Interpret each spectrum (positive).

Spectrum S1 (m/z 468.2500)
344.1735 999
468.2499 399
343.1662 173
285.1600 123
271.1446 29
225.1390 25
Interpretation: Formula candidates: C26H34N3O5+, score 0.75. Top candidate: [M+H]+ of C26H33N3O5. Under C26H34N3O5+: assigned ions: 343.1662 C19H23N2O4+, 285.1600 C17H21N2O2+. Retention 2.6 min.

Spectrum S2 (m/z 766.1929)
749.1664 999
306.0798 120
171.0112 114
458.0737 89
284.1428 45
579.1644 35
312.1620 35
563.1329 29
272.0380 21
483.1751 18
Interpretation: Tentatively Acid Blue 9, CCN(Cc1cccc(S(=O)(=O)O)c1)c1ccc(C(=C2C=CC(=[N+](CC)Cc3cccc(S(=O)(=O)[O-])c3)C=C2)c2ccccc2S(=O)(=O)O)cc1 (C37H36N2O9S3, [M+NH4]+). Confidence 0.60. Retention 2.7 min.
Chance of each structure for C37H36N2O9S3 [M+NH4]+: 0.60 Acid Blue 9, CCN(Cc1cccc(S(=O)(=O)O)c1)c1ccc(C(=C2C=CC(=[N+](CC)Cc3cccc(S(=O)(=O)[O-])c3)C=C2)c2ccccc2S(=O)(=O)O)cc1 | 0.07 CCN(Cc1ccccc1S(=O)(=O)O)c1ccc(C(=C2C=CC(=[N+](CC)Cc3ccccc3S(=O)(=O)O)C=C2)c2ccccc2S(=O)(=O)[O-])cc1 | 0.04 C.I. Acid Green 5, CCN(Cc1cccc(S(=O)(=O)O)c1)c1ccc(C(=C2C=CC(=[N+](CC)Cc3cccc(S(=O)(=O)[O-])c3)C=C2)c2ccc(S(=O)(=O)O)cc2)cc1 | 0.03 CCN(Cc1ccc(S(=O)(=O)O)cc1)c1ccc(C(=C2C=CC(=[N+](CC)Cc3ccc(S(=O)(=O)O)cc3)C=C2)c2ccccc2S(=O)(=O)[O-])cc1 | 0.26 not listed
Peaks: 749.1664 = C37H37N2O9S3+ | 171.0112 = C7H7O3S+

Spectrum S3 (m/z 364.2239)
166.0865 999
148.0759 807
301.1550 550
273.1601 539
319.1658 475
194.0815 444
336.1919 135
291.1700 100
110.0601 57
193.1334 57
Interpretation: Neutral losses: C2H4 to 336.1919, C2H7N to 319.1658, C3H9NO2 to 273.1601. Formula candidates: C19H30N3O4+, score 0.78. Top candidate: [M+H]+ of C19H29N3O4. Under C19H30N3O4+: peaks explained: 336.1919 C17H26N3O4+, 319.1658 C17H23N2O4+, 301.1550 C17H21N2O3+, 291.1700 C16H23N2O3+, 273.1601 C16H21N2O2+, 194.0815 C10H12NO3+, 193.1334 C11H17N2O+, 166.0865 C9H12NO2+, 148.0759 C9H10NO+, 110.0601 C6H8NO+. Retention 2.7 min.

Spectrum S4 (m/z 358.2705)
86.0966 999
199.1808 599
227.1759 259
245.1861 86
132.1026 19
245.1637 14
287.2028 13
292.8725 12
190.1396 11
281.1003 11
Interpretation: C18H36N3O4+; most likely C18H35N3O4 as [M+H]+. No structure assigned. Confidence 0.99. Retention 2.3 min.
Chance of each structure for C18H35N3O4 [M+H]+: 0.15 Leu-leu-leu, CC(C)CC(N)C(=O)NC(CC(C)C)C(=O)NC(CC(C)C)C(=O)O | 0.04 Ile-Ile-Ile, CCC(C)C(N)C(=O)NC(C(=O)NC(C(=O)O)C(C)CC)C(C)CC | 0.81 not listed
Peaks: 245.1861 = C12H25N2O3+ | 227.1759 = C12H23N2O2+ | 199.1808 = C11H23N2O+ | 86.0966 = C5H12N+

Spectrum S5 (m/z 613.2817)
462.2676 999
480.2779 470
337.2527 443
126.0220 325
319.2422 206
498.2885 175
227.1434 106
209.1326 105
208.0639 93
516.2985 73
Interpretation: Ion formula C26H49N2O10S2+; adduct and structure open. Retention 2.7 min.

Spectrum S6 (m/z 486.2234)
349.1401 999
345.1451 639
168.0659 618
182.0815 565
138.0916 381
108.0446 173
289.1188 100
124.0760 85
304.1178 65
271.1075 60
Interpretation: Fragments with one fitting formula: 168.0659 C8H10NO3+, 138.0916 C8H12NO+, 124.0760 C7H10NO+, 108.0446 C6H6NO+. Formula candidates: C25H32N3O7+, score 0.28. Retention 2.7 min.

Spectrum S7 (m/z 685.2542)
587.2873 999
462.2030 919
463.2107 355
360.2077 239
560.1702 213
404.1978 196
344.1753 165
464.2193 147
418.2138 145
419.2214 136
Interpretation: C33H41N4O10S+; most likely C33H40N4O10S as [M+H]+. No structure assigned. Confidence 0.77. Retention 2.4 min.
Chance of each structure for C33H40N4O10S [M+H]+: 0.10 CCC1=C(C)C(=CC2=NC(=Cc3[nH]c(CC4NC(=O)C(C)=C4C(C)OS(=O)(=O)O)c(C)c3CCC(=O)O)C(CCC(=O)O)=C2C)NC1=O (in silico) | 0.90 not listed
Peaks: 587.2873 = C33H39N4O6+ | 560.1702 = C26H30N3O9S+ | 464.2193 = C26H30N3O5+ | 462.2030 = C26H28N3O5+ | 418.2138 = C25H28N3O3+ | 404.1978 = C24H26N3O3+ | 360.2077 = C23H26N3O+

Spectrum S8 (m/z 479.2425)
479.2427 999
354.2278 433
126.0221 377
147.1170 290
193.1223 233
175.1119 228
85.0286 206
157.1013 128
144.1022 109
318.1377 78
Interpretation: Formula candidates: C21H39N2O8S+, score 0.61. Under C21H39N2O8S+: peaks explained: 354.2278 C19H32NO5+, 318.1377 C14H24NO5S+, 193.1223 C12H17O2+, 175.1119 C12H15O+, 157.1013 C12H13+, 147.1170 C11H15+, 144.1022 C7H14NO2+, 126.0221 C2H8NO3S+, 85.0286 C4H5O2+. Retention 2.3 min.

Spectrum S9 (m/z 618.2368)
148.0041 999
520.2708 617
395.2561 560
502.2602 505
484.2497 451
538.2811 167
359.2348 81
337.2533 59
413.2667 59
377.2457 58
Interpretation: Tentatively 3-Sulfocholyltaurine, CC(CCC(=O)NCCS(=O)(=O)O)C1CCC2C3C(O)CC4CC(OS(=O)(=O)O)CCC4(C)C3CC(O)C12C or a related isomer (C26H45NO10S2, [M+Na]+). Likely class: Steroids and steroid derivatives. Confidence 0.52. Retention 2.7 min.
Chance of each structure for C26H45NO10S2 [M+Na]+: 0.14 3-Sulfocholyltaurine, CC(CCC(=O)NCCS(=O)(=O)O)C1CCC2C3C(O)CC4CC(OS(=O)(=O)O)CCC4(C)C3CC(O)C12C | 0.09 CC(CCC(=O)NCCS(=O)(=O)O)C1CCC2C3C(OS(=O)(=O)O)CC4CC(O)CCC4(C)C3CC(O)C12C | 0.07 CC(CCC(=O)NCCS(=O)(=O)O)C1CCC2C3C(OS(=O)(=O)O)C(O)C4CC(O)CCC4(C)C3CCC12C | 0.70 not listed
Peaks: 538.2811 = C26H45NNaO7S+ | 520.2708 = C26H43NNaO6S+ | 502.2602 = C25H42O8S+• | 484.2497 = C25H40O7S+• | 413.2667 = C24H38NaO4+

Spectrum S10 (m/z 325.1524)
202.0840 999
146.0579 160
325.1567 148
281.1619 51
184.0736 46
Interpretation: C17H22N2NaO3+; most likely C17H22N2O3 as [M+Na]+. No structure assigned. Confidence 0.73. Retention 2.5 min.
Peaks: 281.1619 = C16H22N2NaO+ | 202.0840 = C10H13NNaO2+ | 184.0736 = C10H11NNaO+ | 146.0579 = C7H9NNaO+

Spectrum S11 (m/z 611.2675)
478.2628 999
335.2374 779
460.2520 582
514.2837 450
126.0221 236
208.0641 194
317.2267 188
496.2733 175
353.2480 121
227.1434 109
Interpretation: C26H47N2O10S2+; most likely C26H43NO10S2 as [M+NH4]+. No structure assigned. Confidence 0.83. Retention 2.7 min.
Chance of each structure for C26H43NO10S2 [M+NH4]+: 0.06 CC(CCC(=O)NCCS(=O)(=O)O)C1CCC2C3C(=O)CC4CC(OS(=O)(=O)O)CCC4(C)C3CC(O)C12C (in silico) | 0.04 CC(CCC(=O)NCCS(=O)(=O)O)C1CCC2C3C(OS(=O)(=O)O)CC4CC(=O)CCC4(C)C3CC(O)C12C (in silico) | 0.90 not listed
Peaks: 514.2837 = C26H44NO7S+ | 227.1434 = C16H19O+ | 208.0641 = C7H14NO4S+ | 126.0221 = C2H8NO3S+

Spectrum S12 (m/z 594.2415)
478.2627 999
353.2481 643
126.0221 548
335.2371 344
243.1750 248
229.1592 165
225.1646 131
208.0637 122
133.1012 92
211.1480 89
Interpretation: C26H44NO10S2+; most likely C26H43NO10S2 as [M+H]+. No structure assigned. Confidence 0.90. Retention 2.6 min.
Chance of each structure for C26H43NO10S2 [M+H]+: 0.08 CC(CCC(=O)NCCS(=O)(=O)O)C1CCC2C3C(OS(=O)(=O)O)CC4CC(=O)CCC4(C)C3CC(O)C12C (in silico) | 0.07 CC(CCC(=O)NCCS(=O)(=O)O)C1CCC2C3C(O)C=C4CC(OS(=O)(=O)O)CCC4(C)C3CC(O)C12C | 0.06 CC(CCC(=O)NCCS(=O)(=O)O)C1CCC2C3C(O)CC4CC(=O)CCC4(C)C3CC(OS(=O)(=O)O)C12C (in silico) | 0.79 not listed
Peaks: 353.2481 = C24H33O2+ | 335.2371 = C24H31O+ | 243.1750 = C17H23O+ | 229.1592 = C16H21O+ | 225.1646 = C17H21+ | 211.1480 = C16H19+ | 208.0637 = C7H14NO4S+ | 133.1012 = C10H13+ | 126.0221 = C2H8NO3S+

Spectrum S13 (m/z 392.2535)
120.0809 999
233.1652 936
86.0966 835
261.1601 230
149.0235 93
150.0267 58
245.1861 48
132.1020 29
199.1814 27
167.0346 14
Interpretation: Tentatively Phe-Leu-Ile, CCC(C)C(NC(=O)C(CC(C)C)NC(=O)C(N)Cc1ccccc1)C(=O)O or a related isomer (C21H33N3O4, [M+H]+). Likely class: Polypeptides. Confidence 0.52. Retention 2.5 min.
Peaks: 261.1601 = C15H21N2O2+ | 245.1861 = C12H25N2O3+ | 233.1652 = C14H21N2O+ | 149.0235 = C8H5O3+ | 120.0809 = C8H10N+ | 86.0966 = C5H12N+

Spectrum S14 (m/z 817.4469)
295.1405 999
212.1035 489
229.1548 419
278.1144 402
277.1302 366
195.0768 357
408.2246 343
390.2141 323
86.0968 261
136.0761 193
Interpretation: Best ion formula, uncertain: C39H61N8O11+. Confidence 0.65. Retention 2.4 min.
Peaks: 295.1405 = C13H19N4O4+ | 277.1302 = C13H17N4O3+ | 229.1548 = C11H21N2O3+ | 212.1035 = C9H14N3O3+ | 195.0768 = C9H11N2O3+ | 136.0761 = C8H10NO+ | 86.0968 = C5H12N+

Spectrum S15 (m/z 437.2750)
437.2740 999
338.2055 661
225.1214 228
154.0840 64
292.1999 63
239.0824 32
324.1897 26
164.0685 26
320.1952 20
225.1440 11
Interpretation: C20H38N4NaO5+; most likely C20H38N4O5 as [M+Na]+. No structure assigned. A better scan would help confirm this. Confidence 0.84. Retention 2.3 min.
Peaks: 437.2740 = C20H38N4NaO5+ (precursor) | 338.2055 = C15H29N3NaO4+ | 292.1999 = C14H27N3NaO2+ | 225.1214 = C9H18N2NaO3+ | 154.0840 = C6H13NNaO2+

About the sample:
Organism or sample type: Mus musculus
Acquired on: Q Exactive
Preparation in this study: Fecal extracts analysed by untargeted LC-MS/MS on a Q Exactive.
Run details: medium: high-fat diet; treatment: BSH inactive (BSH-); material: feces
Project: BSH diet mouse fecal QE
